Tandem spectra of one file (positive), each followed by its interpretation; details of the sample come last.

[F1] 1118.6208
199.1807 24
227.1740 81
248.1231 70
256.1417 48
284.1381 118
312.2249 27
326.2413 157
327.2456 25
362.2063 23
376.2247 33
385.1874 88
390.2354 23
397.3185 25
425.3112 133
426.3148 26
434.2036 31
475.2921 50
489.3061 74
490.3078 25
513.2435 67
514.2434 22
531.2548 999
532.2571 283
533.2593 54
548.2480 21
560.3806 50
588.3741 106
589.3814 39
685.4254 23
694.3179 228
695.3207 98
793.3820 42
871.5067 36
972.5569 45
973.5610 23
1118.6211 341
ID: Best ion formula, uncertain: C56H84N11O13+. Some main peaks are unassigned, so the spectrum may be mixed. RT = 4.6 min

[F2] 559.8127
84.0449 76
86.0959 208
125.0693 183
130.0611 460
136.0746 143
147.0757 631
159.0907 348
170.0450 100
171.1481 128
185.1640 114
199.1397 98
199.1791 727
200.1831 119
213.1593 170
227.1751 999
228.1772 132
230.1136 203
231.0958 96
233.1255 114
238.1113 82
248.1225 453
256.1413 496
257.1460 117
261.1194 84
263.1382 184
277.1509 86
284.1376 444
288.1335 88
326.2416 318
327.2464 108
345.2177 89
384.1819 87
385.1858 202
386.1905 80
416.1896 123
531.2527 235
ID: Fragments with one fitting formula: 171.1481 C9H19N2O+, 159.0907 C10H11N2+, 147.0757 C5H11N2O3+, 136.0746 C8H10NO+, 86.0959 C5H12N+. Often a marker: 159.0907 (tryptophan immonium), 86.0959 (leucine or isoleucine immonium); isomers are possible. RT = 4.6 min

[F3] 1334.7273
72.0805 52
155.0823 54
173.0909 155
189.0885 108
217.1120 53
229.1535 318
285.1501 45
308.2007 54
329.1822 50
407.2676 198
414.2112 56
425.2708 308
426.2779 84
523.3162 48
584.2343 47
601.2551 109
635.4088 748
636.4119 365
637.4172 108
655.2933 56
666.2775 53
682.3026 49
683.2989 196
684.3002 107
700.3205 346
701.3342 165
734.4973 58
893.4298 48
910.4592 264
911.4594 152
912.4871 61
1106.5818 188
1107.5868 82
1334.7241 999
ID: Fragments with one fitting formula: 173.0909 C7H13N2O3+, 72.0805 C4H10N+. RT = 4.6 min

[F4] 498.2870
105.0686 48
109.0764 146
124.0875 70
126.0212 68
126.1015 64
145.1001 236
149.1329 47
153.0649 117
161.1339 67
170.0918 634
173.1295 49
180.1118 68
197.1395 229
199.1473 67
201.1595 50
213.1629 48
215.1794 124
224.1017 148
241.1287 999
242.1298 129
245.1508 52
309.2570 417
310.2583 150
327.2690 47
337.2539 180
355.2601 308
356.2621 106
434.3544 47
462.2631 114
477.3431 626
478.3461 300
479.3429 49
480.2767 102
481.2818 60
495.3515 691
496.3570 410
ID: Best ion formula, uncertain: C26H44NO6S+. RT = 5.1 min

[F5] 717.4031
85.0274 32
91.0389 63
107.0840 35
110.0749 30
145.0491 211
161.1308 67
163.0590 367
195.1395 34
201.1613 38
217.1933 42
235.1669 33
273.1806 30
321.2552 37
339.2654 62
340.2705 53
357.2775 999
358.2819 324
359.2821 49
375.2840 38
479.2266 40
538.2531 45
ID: Likely formula C36H60O14 ([M+H]+, ion C36H61O14+). Likely class: Steroids and steroid derivatives. (p = 0.80). RT = 5.4 min.
Peaks:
91.0389 = C3H7O3+
145.0491 = C6H9O4+
161.1308 = C12H17+
163.0590 = C6H11O5+
217.1933 = C16H25+
339.2654 = C24H35O+
357.2775 = C24H37O2+

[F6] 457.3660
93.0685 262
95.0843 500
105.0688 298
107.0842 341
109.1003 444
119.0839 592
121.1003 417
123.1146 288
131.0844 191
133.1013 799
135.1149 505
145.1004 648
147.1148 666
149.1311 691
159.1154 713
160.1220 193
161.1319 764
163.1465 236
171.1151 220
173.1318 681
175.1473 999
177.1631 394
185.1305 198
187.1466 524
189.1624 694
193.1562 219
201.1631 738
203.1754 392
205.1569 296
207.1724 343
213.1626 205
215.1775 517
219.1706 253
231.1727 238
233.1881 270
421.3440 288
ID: Likely formula C30H48O3 ([M+H]+, ion C30H49O3+). Likely class: Prenol lipids. (p = 0.74). RT = 6.2 min.
Peaks:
93.0685 = C7H9+
95.0843 = C7H11+
105.0688 = C8H9+
107.0842 = C8H11+
109.1003 = C8H13+
119.0839 = C9H11+
121.1003 = C9H13+
131.0844 = C10H11+
133.1013 = C10H13+
145.1004 = C11H13+
149.1311 = C11H17+
159.1154 = C12H15+
161.1319 = C12H17+
163.1465 = C12H19+
171.1151 = C13H15+
173.1318 = C13H17+
175.1473 = C13H19+
177.1631 = C13H21+
185.1305 = C14H17+
187.1466 = C14H19+
189.1624 = C14H21+
201.1631 = C15H21+
205.1569 = C14H21O+
207.1724 = C14H23O+
213.1626 = C16H21+
215.1775 = C16H23+
231.1727 = C16H23O+
233.1881 = C16H25O+
421.3440 = C30H45O+ (loss of 2 H2O)

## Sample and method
Species: Acinonyx jubatus
Acquired on: maXis
Study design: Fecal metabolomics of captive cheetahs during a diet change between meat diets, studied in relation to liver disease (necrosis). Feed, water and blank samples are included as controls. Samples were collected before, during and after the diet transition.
Time: Pre-transition
Method: C18 positive ESI maXis
Material: feces
Treatment: diet change to new meat diet
Health: healthy
Data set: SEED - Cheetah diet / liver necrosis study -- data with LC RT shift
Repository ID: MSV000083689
